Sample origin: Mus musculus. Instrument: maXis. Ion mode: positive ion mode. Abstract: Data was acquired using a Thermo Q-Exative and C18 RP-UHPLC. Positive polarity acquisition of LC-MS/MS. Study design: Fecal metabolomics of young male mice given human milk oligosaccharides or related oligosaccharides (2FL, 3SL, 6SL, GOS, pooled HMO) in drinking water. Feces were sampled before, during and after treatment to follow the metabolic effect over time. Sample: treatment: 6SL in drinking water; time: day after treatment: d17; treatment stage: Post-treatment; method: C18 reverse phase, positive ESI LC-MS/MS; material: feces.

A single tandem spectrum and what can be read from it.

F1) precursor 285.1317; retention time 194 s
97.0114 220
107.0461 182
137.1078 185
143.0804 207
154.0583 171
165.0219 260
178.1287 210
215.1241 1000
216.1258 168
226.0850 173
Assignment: By mass alone: 143.0804 C6H11N2O2+, 137.1078 C8H13N2+.
